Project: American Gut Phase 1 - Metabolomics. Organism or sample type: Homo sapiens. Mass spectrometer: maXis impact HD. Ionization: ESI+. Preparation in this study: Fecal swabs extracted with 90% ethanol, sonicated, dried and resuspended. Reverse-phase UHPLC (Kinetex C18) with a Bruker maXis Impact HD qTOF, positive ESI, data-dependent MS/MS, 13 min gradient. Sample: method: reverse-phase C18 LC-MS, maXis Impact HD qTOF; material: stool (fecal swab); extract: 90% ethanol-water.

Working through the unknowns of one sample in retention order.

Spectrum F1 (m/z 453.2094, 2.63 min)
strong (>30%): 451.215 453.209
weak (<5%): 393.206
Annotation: Ion formula C18H38KO10+; adduct and structure open. Another ion of the same compound would help confirm this. Much of the strong signal is not assigned to this ion.

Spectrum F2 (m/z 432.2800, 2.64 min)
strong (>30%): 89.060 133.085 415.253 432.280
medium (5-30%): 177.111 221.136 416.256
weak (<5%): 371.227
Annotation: Likely Nonaethylene glycol, OCCOCCOCCOCCOCCOCCOCCOCCOCCO (C18H38O10, [M+NH4]+). Likely class: Organooxygen compounds. Confidence 0.87.
Peak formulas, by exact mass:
  432.280 C18H42NO10+ (precursor)
  415.253 C18H39O10+ loss of NH3
  221.136 C10H21O5+ (piece *CCOCCOCCOCCOCCO)
  177.111 C8H17O4+ (piece *CCOCCOCCOCCO)
  133.085 C6H13O3+ (piece *CCOCCOCCO)
  89.060 C4H9O2+ (piece *CCOCCO)
Candidates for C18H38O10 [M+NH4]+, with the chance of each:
  Nonaethylene glycol, OCCOCCOCCOCCOCCOCCOCCOCCOCCO 0.87
  none of these 0.13

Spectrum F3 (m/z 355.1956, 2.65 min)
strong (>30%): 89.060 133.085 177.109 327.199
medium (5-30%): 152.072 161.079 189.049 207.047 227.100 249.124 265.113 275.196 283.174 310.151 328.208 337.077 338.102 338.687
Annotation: Best ion formula, uncertain: C15H31O9+. Confidence 0.58.
Peak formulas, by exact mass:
  327.199 C14H31O8+ loss of CO
  283.174 C12H27O7+ loss of C3H4O2
  161.079 C7H13O4+
  133.085 C6H13O3+
  89.060 C4H9O2+
Candidates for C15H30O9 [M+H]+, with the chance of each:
  O=C(O)CCOCCOCCOCCOCCOCCOCCO 0.48
  none of these 0.52

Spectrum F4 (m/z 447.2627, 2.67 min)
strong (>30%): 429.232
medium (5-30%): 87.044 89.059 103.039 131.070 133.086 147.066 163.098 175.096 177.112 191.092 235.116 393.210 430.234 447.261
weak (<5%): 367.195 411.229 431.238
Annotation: Small ions: 103.039 C4H7O3+, 89.059 C4H9O2+, 87.044 C4H7O2+. Possible markers: 89.059 (polyethylene glycol unit).

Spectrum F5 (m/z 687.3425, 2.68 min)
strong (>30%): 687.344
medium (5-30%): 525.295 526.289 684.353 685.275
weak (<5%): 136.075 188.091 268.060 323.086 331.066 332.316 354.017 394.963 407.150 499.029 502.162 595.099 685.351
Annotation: Best ion formula, uncertain: C28H56NaO17+. A better scan would help confirm this.

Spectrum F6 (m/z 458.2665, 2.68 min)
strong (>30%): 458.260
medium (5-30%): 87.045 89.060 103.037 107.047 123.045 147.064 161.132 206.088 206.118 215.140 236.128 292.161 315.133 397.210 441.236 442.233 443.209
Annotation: Small ions: 161.132 C12H17+, 103.037 C4H7O3+, 89.060 C4H9O2+, 87.045 C4H7O2+. Possible markers: 89.060 (polyethylene glycol unit).

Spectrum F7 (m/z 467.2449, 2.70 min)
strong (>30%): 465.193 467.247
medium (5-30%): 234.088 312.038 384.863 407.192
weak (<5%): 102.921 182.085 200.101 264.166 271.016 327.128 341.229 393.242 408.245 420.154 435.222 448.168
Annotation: Best ion formula, uncertain: C19H40NaO11+. Another ion of the same compound would help confirm this.

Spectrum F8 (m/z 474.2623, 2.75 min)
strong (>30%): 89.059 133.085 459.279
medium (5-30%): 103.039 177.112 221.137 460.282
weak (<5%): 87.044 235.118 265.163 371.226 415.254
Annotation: Small ions: 103.039 C4H7O3+, 89.059 C4H9O2+. Possible markers: 89.059 (polyethylene glycol unit).

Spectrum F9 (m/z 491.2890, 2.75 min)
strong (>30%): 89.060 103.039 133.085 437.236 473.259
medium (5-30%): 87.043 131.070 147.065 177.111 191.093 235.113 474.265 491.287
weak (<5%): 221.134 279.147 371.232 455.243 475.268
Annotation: Best ion formula, uncertain: C28H44O5P+. The call may need more than this one scan.

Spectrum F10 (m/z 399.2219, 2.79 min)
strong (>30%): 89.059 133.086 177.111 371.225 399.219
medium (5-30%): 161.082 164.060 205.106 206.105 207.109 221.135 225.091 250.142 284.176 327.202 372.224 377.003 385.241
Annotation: Likely formula C17H34O10 ([M+H]+, ion C17H35O10+). Confidence 0.85.
Peak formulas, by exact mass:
  399.219 C17H35O10+ (precursor)
  371.225 C16H35O9+ loss of CO
  327.202 C14H31O8+ loss of C3H4O2
  205.106 C9H17O5+
  177.111 C8H17O4+
  133.086 C6H13O3+
  89.059 C4H9O2+
Candidates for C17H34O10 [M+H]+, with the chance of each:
  O=C(O)CCOCCOCCOCCOCCOCCOCCOCCO 0.47
  COC(=O)COCCOCCOCCOCCOCCOCCOCCO 0.07
  none of these 0.46

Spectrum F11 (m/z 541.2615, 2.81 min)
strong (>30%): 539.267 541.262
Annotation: Ion formula C22H46KO12+; adduct and structure open. Another ion of the same compound would help confirm this.

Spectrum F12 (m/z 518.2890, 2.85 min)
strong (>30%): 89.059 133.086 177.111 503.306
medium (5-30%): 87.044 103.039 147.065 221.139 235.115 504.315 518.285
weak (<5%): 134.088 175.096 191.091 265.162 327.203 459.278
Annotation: Small ions: 103.039 C4H7O3+, 89.059 C4H9O2+, 87.044 C4H7O2+. Possible markers: 89.059 (polyethylene glycol unit).

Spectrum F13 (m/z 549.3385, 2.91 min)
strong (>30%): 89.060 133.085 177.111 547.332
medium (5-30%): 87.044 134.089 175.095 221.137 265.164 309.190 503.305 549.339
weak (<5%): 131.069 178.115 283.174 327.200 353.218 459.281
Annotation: Small ions: 89.060 C4H9O2+, 87.044 C4H7O2+. Possible markers: 89.060 (polyethylene glycol unit).

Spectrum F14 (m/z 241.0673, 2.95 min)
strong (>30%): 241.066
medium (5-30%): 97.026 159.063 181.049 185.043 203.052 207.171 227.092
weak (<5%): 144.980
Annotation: [M+Na]+ of C9H14O6; best candidate, uncertain: triacetin, CC(=O)OCC(COC(C)=O)OC(C)=O. Confidence 0.61.
Peak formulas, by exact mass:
  241.066 C9H14NaO6+ (precursor)
  203.052 C6H12NaO6+ loss of C3H2
  181.049 C9H9O4+ loss of H5NaO2
  159.063 C5H12NaO4+ loss of C4H2O2
  97.026 C3H6NaO2+
Candidates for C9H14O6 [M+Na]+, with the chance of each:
  triacetin, CC(=O)OCC(COC(C)=O)OC(C)=O 0.61
  dimethyl 3-acetyloxypentanedioate, COC(=O)CC(CC(=O)OC)OC(C)=O 0.07
  none of these 0.32

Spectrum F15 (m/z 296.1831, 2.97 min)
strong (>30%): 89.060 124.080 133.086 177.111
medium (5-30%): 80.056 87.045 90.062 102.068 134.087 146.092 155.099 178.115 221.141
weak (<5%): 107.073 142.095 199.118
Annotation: Ranked ion formulas (unconfirmed): C16H26NO4+ (score 0.18, explains 56%). Small ions: 89.060 C4H9O2+. Possible markers: 89.060 (polyethylene glycol unit).

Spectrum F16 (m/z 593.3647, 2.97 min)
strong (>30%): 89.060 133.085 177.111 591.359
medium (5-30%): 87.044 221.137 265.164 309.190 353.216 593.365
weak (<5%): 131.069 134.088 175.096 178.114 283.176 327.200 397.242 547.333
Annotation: Small ions: 89.060 C4H9O2+, 87.044 C4H7O2+. Possible markers: 89.060 (polyethylene glycol unit).

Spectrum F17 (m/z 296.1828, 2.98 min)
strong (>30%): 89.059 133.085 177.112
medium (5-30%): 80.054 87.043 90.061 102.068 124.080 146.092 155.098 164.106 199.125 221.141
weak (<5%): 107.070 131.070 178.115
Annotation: Ranked ion formulas (unconfirmed): C16H26NO4+ (score 0.29, explains 65%). Small ions: 89.059 C4H9O2+, 87.043 C4H7O2+. Possible markers: 89.059 (polyethylene glycol unit).

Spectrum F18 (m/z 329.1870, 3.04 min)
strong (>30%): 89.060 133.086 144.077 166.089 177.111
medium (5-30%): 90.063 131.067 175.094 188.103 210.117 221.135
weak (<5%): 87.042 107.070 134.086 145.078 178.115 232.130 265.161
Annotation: Ranked ion formulas (unconfirmed): C17H30O4P+ (score 0.12, explains 71%). Small ions: 89.060 C4H9O2+. Possible markers: 89.060 (polyethylene glycol unit).

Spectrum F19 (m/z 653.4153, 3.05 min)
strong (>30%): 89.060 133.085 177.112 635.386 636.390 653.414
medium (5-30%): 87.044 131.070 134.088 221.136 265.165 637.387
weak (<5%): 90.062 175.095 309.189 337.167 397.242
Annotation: Ranked ion formulas (unconfirmed): C31H61N2O12+ (score 0.10, explains 92%). Small ions: 89.060 C4H9O2+, 87.044 C4H7O2+. Possible markers: 89.060 (polyethylene glycol unit).

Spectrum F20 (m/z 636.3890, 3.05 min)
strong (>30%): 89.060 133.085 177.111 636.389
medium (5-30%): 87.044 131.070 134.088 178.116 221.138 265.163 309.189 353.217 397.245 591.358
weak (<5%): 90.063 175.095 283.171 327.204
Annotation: Small ions: 89.060 C4H9O2+, 87.044 C4H7O2+. Possible markers: 89.060 (polyethylene glycol unit).

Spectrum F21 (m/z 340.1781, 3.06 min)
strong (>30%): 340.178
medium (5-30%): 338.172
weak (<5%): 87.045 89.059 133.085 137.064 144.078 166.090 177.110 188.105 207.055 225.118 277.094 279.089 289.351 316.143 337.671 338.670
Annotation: Small ions: 89.059 C4H9O2+, 87.045 C4H7O2+. Possible markers: 89.059 (polyethylene glycol unit).

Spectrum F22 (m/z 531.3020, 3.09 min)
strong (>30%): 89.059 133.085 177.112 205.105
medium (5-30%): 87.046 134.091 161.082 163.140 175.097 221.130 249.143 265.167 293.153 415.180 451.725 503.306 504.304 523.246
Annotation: Best ion formula, uncertain: C23H47O13+. Confidence 0.84.
Peak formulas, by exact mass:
  503.306 C22H47O12+ loss of CO
  415.180 C16H31O12+
  221.130 C17H17+
  205.105 C9H17O5+
  177.112 C8H17O4+
  175.097 C8H15O4+
  133.085 C6H13O3+
  89.059 C4H9O2+
Candidates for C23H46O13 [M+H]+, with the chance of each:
  O=C(O)CCOCCOCCOCCOCCOCCOCCOCCOCCOCCOCCO 0.21
  COC(=O)COCCOCCOCCOCCOCCOCCOCCOCCOCCOCCO 0.07
  CC(OCCOCCOCCOCCOCCOCCOCCOCCOCCOCCO)C(=O)O 0.05
  none of these 0.67

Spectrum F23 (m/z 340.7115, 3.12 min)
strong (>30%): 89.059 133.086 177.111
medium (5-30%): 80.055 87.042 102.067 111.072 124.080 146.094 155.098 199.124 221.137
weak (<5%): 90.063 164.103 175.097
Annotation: Small ions: 89.059 C4H9O2+, 87.042 C4H7O2+. Possible markers: 89.059 (polyethylene glycol unit).

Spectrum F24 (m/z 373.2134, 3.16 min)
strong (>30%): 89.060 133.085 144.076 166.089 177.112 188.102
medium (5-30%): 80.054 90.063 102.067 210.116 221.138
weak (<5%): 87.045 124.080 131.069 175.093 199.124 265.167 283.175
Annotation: Likely magnesium adduct ion: MgC11H33N4O8+. Confidence 0.58.

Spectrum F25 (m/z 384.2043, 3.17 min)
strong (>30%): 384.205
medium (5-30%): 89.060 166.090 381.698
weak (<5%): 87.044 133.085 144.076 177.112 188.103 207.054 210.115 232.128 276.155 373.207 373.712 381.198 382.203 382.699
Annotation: Small ions: 89.060 C4H9O2+, 87.044 C4H7O2+. Possible markers: 89.060 (polyethylene glycol unit).
